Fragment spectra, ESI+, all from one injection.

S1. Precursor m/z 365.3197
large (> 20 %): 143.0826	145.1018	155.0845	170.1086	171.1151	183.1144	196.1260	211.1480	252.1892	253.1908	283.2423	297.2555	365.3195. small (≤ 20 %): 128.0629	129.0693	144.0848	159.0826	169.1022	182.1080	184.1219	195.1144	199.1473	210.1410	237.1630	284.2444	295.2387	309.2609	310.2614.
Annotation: Precursor loses C5H8 to 297.2555. Best ion formula, uncertain: C27H41+. Confidence 0.75. It comes off at 565 s.
Ranked candidates: Cc1cc2c(c3c1C(C(C)CCCC(C)C)CC3)CCC1CC(O)CCC21C as [M+H-H2O]+, p=9%; Cc1c2c(cc3c1CCC1(C)C3CCC1C(C)CCCC(C)C)C=CCC2 as [M+H]+, p=5%; something else, p=86%

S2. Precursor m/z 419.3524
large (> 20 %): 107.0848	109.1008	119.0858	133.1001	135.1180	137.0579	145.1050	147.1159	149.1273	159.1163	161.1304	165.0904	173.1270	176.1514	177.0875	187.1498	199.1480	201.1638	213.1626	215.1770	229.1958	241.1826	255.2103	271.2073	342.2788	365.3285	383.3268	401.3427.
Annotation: Precursor loses H2O to 401.3427. Ion formula C27H47O3+; adduct and structure open. This scan alone may not settle the call. It comes off at 588 s.

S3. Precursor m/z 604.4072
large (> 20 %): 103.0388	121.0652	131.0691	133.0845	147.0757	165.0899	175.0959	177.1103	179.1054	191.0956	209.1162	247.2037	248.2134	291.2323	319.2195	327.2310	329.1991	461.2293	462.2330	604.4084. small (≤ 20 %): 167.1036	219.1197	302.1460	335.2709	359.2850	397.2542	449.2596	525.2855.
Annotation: Ion formula C31H58NO10+; adduct and structure open. This scan alone may not settle the call. Confidence 0.96. It comes off at 613 s.

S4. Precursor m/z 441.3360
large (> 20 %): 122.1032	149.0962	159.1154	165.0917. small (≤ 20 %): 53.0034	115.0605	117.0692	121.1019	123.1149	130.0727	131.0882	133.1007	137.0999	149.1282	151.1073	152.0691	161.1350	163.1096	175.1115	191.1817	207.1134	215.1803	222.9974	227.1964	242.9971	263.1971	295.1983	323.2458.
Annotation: Main product ions: 215.1803 C16H23+, 175.1115 C12H15O+, 165.0917 C10H13O2+, 159.1154 C12H15+, 149.0962 C10H13O+, 121.1019 C9H13+. Best ion formula, uncertain: C29H45O3+. It comes off at 581 s.

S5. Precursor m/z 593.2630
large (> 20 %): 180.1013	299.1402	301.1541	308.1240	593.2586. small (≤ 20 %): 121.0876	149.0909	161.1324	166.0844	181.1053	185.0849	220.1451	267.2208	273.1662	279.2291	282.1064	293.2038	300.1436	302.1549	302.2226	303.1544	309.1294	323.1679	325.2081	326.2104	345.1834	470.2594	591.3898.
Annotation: Tentatively O=C(C1C=CC(c2ccc3c(c2)OCO3)C(C=Cc2ccc3c(c2)OCO3)C1C(=O)N1CCCCC1)N1CCCCC1 or a related isomer (C34H38N2O6, [M+Na]+). Class: Benzodioxoles. Another ion of the same compound would help confirm this. Confidence 0.51. It comes off at 574 s.

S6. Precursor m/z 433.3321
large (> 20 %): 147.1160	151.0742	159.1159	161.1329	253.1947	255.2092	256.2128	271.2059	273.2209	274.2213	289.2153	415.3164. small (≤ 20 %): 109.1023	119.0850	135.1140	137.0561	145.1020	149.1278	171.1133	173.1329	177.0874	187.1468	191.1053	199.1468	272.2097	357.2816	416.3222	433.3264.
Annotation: Fragment formulas: 273.2209 C19H29O+, 255.2092 C19H27+. Best ion formula, uncertain: C27H45O4+. Confidence 0.68. It comes off at 599 s.

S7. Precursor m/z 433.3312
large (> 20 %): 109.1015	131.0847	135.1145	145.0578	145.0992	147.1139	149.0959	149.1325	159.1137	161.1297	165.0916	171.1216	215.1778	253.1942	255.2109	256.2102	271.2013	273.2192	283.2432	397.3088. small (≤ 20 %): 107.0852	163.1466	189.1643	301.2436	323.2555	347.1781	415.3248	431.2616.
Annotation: Precursor loses 2 H2O to 397.3088. Ion formula C27H45O4+; adduct and structure open. It comes off at 566 s.

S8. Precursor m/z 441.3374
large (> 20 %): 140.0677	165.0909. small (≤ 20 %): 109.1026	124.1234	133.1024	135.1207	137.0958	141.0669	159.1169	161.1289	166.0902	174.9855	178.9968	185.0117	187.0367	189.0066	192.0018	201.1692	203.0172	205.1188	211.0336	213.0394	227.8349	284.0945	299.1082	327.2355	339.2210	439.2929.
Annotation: Best ion formula, uncertain: C29H45O3+. Some main peaks are unassigned, so the spectrum may be mixed. It comes off at 623 s.

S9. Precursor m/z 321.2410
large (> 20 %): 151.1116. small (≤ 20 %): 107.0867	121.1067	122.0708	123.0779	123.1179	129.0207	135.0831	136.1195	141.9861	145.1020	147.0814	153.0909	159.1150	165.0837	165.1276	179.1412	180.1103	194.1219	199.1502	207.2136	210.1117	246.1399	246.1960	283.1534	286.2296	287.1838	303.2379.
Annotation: Best ion formula, uncertain: C20H33O3+. Confidence 0.84. It comes off at 567 s.

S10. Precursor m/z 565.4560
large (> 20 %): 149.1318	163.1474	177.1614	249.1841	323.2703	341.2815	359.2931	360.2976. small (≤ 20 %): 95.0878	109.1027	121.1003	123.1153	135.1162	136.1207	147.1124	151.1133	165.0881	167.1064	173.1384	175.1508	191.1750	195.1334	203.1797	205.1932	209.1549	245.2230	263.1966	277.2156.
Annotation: Low-mass fragments fit 173.1384 C7H17N4O+, 149.1318 C11H17+, 135.1162 C10H15+. Candidate ion formulas, none certain: C33H61N2O5+ 0.18. It comes off at 603 s.

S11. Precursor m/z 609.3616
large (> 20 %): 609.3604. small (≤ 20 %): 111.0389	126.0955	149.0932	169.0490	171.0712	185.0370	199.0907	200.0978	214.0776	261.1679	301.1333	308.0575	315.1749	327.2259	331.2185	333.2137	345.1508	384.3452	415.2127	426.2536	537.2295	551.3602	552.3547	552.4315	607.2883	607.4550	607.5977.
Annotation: Tentatively CCCCCCCCCc1ccc(OCCOCCOCCOCCOCCOCCOCCOCC(=O)O)cc1 (C31H54O10, [M+Na]+). Another ion of the same compound would help confirm this. Confidence 0.54. It comes off at 612 s.

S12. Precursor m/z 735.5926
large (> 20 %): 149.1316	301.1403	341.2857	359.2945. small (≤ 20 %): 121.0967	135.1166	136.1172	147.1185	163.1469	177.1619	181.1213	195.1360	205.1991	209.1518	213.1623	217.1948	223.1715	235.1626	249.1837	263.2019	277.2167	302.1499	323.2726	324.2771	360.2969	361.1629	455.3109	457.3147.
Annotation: Tentatively CC(CCC(=O)OC1CCC2(C)C(CCC3C2CCC2(C)C(C(C)CCC(=O)O)CCC32)C1)C1CCC2C3CCC4CC(O)CCC4(C)C3CCC12C or a related isomer (C48H78O5, [M+H]+). Confidence 0.51. It comes off at 600 s.
Ranked candidates for C48H78O5 [M+H]+: CC(CCC(=O)OC1CCC2(C)C(CCC3C2CCC2(C)C(C(C)CCC(=O)O)CCC32)C1)C1CCC2C3CCC4CC(O)CCC4(C)C3CCC12C, p=25%; CC(CCC(=O)OC(=O)CCC(C)C1CCC2C3CCC4CC(O)CCC4(C)C3CCC12C)C1CCC2C3CCC4CC(O)CCC4(C)C3CCC12C, p=4%; something else, p=71%

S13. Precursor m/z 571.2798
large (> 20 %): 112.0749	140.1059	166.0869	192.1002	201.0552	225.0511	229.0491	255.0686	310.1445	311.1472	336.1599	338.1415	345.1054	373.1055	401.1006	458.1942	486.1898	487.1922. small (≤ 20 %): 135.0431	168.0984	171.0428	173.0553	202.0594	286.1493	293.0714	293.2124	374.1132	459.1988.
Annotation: Tentatively O=C(C1C=CC(c2ccc3c(c2)OCO3)C(C=Cc2ccc3c(c2)OCO3)C1C(=O)N1CCCCC1)N1CCCCC1 or a related isomer (C34H38N2O6, [M+H]+). Class: Benzodioxoles. Confidence 0.51. It comes off at 572 s.
Ranked candidates for C34H38N2O6 [M+H]+: O=C(C1C=CC(c2ccc3c(c2)OCO3)C(C=Cc2ccc3c(c2)OCO3)C1C(=O)N1CCCCC1)N1CCCCC1, p=29%; O=C(C1C=CC(c2ccc3c(c2)OCO3)C(C(=O)N2CCCCC2)C1C=Cc1ccc2c(c1)OCO2)N1CCCCC1, p=13%; Pipercyclobutanamide A(rel), O=C(C=CC1C(C=Cc2ccc3c(c2)OCO3)C(C(=O)N2CCCCC2)C1c1ccc2c(c1)OCO2)N1CCCCC1, p=5%; O=C(C=CC1C(c2ccc3c(c2)OCO3)C=CC(C(=O)N2CCCCC2)C1c1ccc2c(c1)OCO2)N1CCCCC1, p=5%; O=C(C1C(C=Cc2ccc3c(c2)OCO3)C(C=Cc2ccc3c(c2)OCO3)C1C(=O)N1CCCCC1)N1CCCCC1, p=3%; something else, p=45%

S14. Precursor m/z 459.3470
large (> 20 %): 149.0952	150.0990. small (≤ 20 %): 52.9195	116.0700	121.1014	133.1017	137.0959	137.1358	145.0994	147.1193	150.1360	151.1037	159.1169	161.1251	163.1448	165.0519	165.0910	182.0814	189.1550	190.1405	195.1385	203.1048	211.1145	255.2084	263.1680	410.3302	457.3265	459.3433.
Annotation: Best ion formula, uncertain: C29H47O4+. Confidence 0.67. It comes off at 585 s.

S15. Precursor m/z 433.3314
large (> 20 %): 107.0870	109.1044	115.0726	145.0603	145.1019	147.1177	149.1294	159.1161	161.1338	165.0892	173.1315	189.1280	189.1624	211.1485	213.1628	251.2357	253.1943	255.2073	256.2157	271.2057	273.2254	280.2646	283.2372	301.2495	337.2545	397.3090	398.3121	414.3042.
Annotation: Precursor loses 2 H2O to 397.3090. Fragment formulas: 397.3090 C27H41O2+, 271.2057 C19H27O+, 145.1019 C11H13+. Best ion formula, uncertain: C27H45O4+. It comes off at 565 s.

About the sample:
Organism or sample type: Homo sapiens
Instrument: maXis
Study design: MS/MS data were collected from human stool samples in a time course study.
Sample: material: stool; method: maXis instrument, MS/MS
Dataset: Human Stool Study from Human Stool
